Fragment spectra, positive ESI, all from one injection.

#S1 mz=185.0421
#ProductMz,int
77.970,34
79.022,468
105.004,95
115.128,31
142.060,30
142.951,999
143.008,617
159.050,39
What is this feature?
Best ion formula, uncertain: C6H10NaO5+. A better scan would help confirm this. Much of the strong signal is not assigned to this ion. RT 58 s.

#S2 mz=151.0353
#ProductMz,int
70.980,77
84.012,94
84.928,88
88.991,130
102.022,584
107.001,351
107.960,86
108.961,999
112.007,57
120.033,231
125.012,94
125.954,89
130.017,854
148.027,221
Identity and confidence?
Reads as magnesium adduct ion (MgC5H7N2O2+). A better scan would help confirm this. RT 59 s.

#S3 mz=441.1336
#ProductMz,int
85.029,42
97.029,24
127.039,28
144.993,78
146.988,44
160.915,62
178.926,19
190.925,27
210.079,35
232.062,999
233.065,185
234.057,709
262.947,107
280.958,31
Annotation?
Best ion formula, uncertain: C14H30N2NaO8S2+. Class: Oxazinanes. RT 88 s.
Assigned peaks: m/z 85.029 C4H5O2+; m/z 144.993 C3H6NaO3S+

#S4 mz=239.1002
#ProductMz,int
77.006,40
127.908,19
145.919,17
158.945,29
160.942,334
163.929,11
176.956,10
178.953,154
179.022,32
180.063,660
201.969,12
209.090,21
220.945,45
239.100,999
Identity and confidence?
Ion C9H16N2NaO4+, likely [M+Na]+ of C9H16N2O4; structure open. A better scan would help confirm this. RT 89 s.
Assigned peaks: m/z 180.063 C7H11NNaO3+ loss of C2H5NO; m/z 239.100 C9H16N2NaO4+ (precursor)
Ranked candidates for C9H16N2O4 [M+Na]+: 2,5-Bis(acetylamino)pentanoic acid, CC(=O)NCCCC(NC(C)=O)C(=O)O (0.12); none of these (0.88)

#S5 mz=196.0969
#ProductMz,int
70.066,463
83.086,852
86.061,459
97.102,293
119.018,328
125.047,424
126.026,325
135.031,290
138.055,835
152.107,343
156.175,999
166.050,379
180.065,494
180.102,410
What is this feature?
Best ion formula, uncertain: C10H14NO3+. RT 94 s.
Assigned peaks: m/z 70.066 C4H8N+; m/z 83.086 C6H11+; m/z 86.061 C4H8NO+; m/z 97.102 C7H13+ loss of C3HNO3; m/z 125.047 C6H7NO2+•; m/z 135.031 C7H5NO2+•; m/z 138.055 C7H8NO2+ loss of C3H6O; m/z 152.107 C9H14NO+ loss of CO2; m/z 166.050 C8H8NO3+ loss of C2H6; m/z 180.065 C9H10NO3+ loss of CH4

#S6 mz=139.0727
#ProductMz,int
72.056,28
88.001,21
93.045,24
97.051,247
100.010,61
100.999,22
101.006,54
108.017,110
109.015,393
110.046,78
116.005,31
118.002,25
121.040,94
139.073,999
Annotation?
The ion is C4H7N6+. Possibly formed in the source. RT 98 s.

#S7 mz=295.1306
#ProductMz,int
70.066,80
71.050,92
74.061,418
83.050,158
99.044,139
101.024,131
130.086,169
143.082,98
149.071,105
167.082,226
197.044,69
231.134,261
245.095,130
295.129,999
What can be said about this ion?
Fragments with one fitting formula: 167.082 C8H11N2O2+, 149.071 C8H9N2O+, 143.082 C6H11N2O2+, 130.086 C6H12NO2+, 101.024 C4H5O3+, 99.044 C5H7O2+, 83.050 C5H7O+. RT 106 s.

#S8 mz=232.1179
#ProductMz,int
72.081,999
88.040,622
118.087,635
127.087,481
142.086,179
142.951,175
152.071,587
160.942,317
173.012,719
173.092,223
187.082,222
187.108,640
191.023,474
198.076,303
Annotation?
Ion C10H18NO5+, likely [M+H]+ of C10H17NO5; structure open. RT 116 s.

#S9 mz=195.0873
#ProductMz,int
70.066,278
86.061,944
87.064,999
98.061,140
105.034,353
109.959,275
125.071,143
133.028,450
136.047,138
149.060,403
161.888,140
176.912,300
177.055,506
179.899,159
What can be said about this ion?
Fragments with one fitting formula: 125.071 C6H9N2O+, 98.061 C5H8NO+, 86.061 C4H8NO+. RT 119 s.

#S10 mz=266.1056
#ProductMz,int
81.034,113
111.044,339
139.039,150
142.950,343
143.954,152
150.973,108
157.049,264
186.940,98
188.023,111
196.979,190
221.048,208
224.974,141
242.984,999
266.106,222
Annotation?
Neutral losses: C2H7N to 221.048. Fragments with one fitting formula: 81.034 C5H5O+. RT 129 s.

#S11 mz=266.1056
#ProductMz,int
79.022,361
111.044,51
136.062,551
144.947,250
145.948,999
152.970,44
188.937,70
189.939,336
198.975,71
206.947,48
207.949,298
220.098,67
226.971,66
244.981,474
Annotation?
Fragments with one fitting formula: 136.062 C5H6N5+. RT 131 s.

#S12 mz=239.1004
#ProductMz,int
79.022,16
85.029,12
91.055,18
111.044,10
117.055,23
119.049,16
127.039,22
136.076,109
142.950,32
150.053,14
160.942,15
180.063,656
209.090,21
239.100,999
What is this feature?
Best ion formula, uncertain: C9H16N2NaO4+. RT 131 s.
Assigned peaks: m/z 136.076 C8H10NO+; m/z 180.063 C7H11NNaO3+ loss of C2H5NO; m/z 239.100 C9H16N2NaO4+ (precursor)

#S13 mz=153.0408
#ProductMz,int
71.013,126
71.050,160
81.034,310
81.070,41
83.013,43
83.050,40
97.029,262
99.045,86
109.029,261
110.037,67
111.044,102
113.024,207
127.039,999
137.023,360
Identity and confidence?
Best ion formula, uncertain: C5H5N4O2+. A better scan would help confirm this. Much of the strong signal is not assigned to this ion. RT 135 s.

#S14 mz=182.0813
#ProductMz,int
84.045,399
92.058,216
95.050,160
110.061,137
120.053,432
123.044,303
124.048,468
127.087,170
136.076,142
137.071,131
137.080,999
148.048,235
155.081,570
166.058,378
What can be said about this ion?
The ion is C9H12NO3+. Much of the strong signal is not assigned to this ion. RT 135 s.

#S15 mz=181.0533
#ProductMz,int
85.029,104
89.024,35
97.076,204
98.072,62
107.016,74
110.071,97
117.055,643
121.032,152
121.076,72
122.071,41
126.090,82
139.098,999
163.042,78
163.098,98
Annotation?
Neutral losses: C2H4O2 to 121.032. Fragments with one fitting formula: 121.076 C7H9N2+, 117.055 C5H9O3+. RT 148 s.

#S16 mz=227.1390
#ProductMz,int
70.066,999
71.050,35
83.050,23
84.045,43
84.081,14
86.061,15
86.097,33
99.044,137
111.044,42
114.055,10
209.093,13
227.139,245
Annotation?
Ion C11H19N2O3+, likely [M+H]+ of C11H18N2O3; structure open. RT 151 s.
Assigned peaks: m/z 70.066 C4H8N+; m/z 84.045 C4H6NO+; m/z 99.044 C5H7O2+; m/z 111.044 C6H7O2+; m/z 227.139 C11H19N2O3+ (precursor)

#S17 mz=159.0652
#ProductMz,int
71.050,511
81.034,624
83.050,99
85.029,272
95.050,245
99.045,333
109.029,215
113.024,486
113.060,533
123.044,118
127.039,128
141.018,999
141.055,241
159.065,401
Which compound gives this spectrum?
Ion C7H11O4+, likely [M+H]+ of C7H10O4; structure open. RT 158 s.
Assigned peaks: m/z 71.050 C4H7O+ loss of C3H4O3; m/z 81.034 C5H5O+ loss of C2H6O3; m/z 83.050 C5H7O+ loss of C2H4O3; m/z 85.029 C4H5O2+ loss of C3H6O2; m/z 95.050 C6H7O+ loss of CH2O2 + H2O; m/z 99.045 C5H7O2+ loss of C2H4O2; m/z 109.029 C6H5O2+ loss of CH6O2; m/z 113.024 C5H5O3+ loss of C2H6O; m/z 113.060 C6H9O2+ loss of CH2O2; m/z 123.044 C7H7O2+ loss of 2 H2O; m/z 127.039 C6H7O3+ loss of CH4O; m/z 141.055 C7H9O3+ loss of H2O; m/z 159.065 C7H11O4+ (precursor)

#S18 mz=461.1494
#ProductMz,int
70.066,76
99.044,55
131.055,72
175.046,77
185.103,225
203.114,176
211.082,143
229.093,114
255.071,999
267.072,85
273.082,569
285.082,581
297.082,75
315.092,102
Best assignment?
Neutral losses: C6H10O4 to 315.092. Fragments with one fitting formula: 99.044 C5H7O2+, 70.066 C4H8N+. RT 159 s.

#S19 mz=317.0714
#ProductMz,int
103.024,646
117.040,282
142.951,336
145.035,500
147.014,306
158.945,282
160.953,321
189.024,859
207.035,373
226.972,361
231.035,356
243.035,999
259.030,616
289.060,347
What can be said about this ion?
No confident match or formula. RT 161 s.

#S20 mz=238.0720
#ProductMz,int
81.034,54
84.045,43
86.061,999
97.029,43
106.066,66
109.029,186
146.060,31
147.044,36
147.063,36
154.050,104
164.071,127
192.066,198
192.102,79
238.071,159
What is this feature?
Best ion formula, uncertain: C11H12NO5+. RT 163 s.
Assigned peaks: m/z 81.034 C5H5O+; m/z 84.045 C4H6NO+; m/z 86.061 C4H8NO+; m/z 97.029 C5H5O2+; m/z 106.066 C7H8N+; m/z 109.029 C6H5O2+; m/z 154.050 C7H8NO3+ loss of C4H4O2; m/z 164.071 C9H10NO2+ loss of C2H2O3; m/z 192.066 C10H10NO3+ loss of CH2O2; m/z 238.071 C11H12NO5+ (precursor)

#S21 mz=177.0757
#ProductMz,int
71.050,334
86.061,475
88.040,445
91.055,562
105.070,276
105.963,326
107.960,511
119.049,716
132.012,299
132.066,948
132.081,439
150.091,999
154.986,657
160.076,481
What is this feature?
Best ion formula, uncertain: C7H13O5+. Much of the strong signal is not assigned to this ion. RT 165 s.

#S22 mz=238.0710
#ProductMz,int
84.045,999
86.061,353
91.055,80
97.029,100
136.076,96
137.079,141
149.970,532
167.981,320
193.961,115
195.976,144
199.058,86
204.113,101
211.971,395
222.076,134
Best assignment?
Ion C11H12NO5+, likely [M+H]+ of C11H11NO5; structure open. Much of the strong signal is not assigned to this ion. RT 171 s.

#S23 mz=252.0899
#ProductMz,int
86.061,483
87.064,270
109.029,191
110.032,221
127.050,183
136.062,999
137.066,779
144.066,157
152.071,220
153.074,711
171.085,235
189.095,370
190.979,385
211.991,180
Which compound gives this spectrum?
Fragments with one fitting formula: 144.066 C6H10NO3+, 136.062 C5H6N5+, 86.061 C4H8NO+. RT 180 s.

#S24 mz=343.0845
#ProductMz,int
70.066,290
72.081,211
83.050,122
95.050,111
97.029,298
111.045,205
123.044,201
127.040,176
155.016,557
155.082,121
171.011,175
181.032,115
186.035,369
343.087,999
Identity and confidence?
Neutral losses: C6H10O5 to 181.032. Fragments with one fitting formula: 127.040 C6H7O3+, 123.044 C7H7O2+, 111.045 C6H7O2+, 97.029 C5H5O2+, 95.050 C6H7O+. RT 185 s.

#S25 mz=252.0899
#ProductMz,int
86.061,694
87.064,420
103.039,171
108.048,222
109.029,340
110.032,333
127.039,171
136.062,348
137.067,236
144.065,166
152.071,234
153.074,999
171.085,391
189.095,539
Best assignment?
Fragments with one fitting formula: 144.065 C6H10NO3+, 136.062 C5H6N5+, 103.039 C4H7O3+, 86.061 C4H8NO+. RT 187 s.

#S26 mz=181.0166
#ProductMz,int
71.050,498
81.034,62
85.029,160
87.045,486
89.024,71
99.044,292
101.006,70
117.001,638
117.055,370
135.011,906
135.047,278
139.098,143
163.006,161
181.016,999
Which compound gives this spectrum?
Ion C5H9O5S+, likely [M+H]+ of C5H8O5S; structure open. RT 189 s.
Assigned peaks: m/z 71.050 C4H7O+; m/z 81.034 C5H5O+ loss of H4O4S; m/z 85.029 C4H5O2+ loss of CH4O3S; m/z 87.045 C4H7O2+ loss of CH2O3S; m/z 89.024 C3H5O3+ loss of C2H4O2S; m/z 99.044 C5H7O2+ loss of H2O3S; m/z 101.006 C4H5OS+ loss of CH4O4; m/z 117.001 C4H5O2S+ loss of CH2O2 + H2O; m/z 117.055 C5H9O3+ loss of O2S; m/z 135.011 C4H7O3S+ loss of CH2O2; m/z 163.006 C5H7O4S+ loss of H2O; m/z 181.016 C5H9O5S+ (precursor)
Ranked candidates for C5H8O5S [M+H]+: 3-hydroxy-1,1-dioxothiolane-3-carboxylic acid, O=C(O)C1(O)CCS(=O)(=O)C1 (0.44); none of these (0.56)

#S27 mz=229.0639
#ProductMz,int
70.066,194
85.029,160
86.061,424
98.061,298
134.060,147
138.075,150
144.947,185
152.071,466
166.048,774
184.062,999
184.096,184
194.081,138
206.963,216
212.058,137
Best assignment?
The ion is C9H13N2O3S+. A better scan would help confirm this. Much of the strong signal is not assigned to this ion. RT 192 s.

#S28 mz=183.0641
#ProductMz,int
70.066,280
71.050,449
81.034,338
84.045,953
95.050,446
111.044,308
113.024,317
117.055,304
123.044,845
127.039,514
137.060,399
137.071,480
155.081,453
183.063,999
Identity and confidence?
Neutral losses: C2H4O2 to 123.044. Fragments with one fitting formula: 137.071 C7H9N2O+, 137.060 C8H9O2+, 127.039 C6H7O3+, 123.044 C7H7O2+, 117.055 C5H9O3+, 113.024 C5H5O3+, 111.044 C6H7O2+, 95.050 C6H7O+. RT 200 s.

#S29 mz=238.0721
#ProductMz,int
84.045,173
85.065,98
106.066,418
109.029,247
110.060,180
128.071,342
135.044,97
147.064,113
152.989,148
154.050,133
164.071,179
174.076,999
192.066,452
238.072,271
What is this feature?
The ion is C11H12NO5+. RT 201 s.
Assigned peaks: m/z 84.045 C4H6NO+; m/z 85.065 C5H9O+; m/z 106.066 C7H8N+; m/z 109.029 C6H5O2+; m/z 110.060 C6H8NO+; m/z 135.044 C8H7O2+; m/z 154.050 C7H8NO3+ loss of C4H4O2; m/z 164.071 C9H10NO2+ loss of C2H2O3; m/z 192.066 C10H10NO3+ loss of CH2O2; m/z 238.072 C11H12NO5+ (precursor)

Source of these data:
Organism listed for the study: Streptomyces
Instrument: Q Exactive
Run details: extract: methanol; genotype: wild type
Title: Comparative genomics metabolomics analysis of Streptomyces species
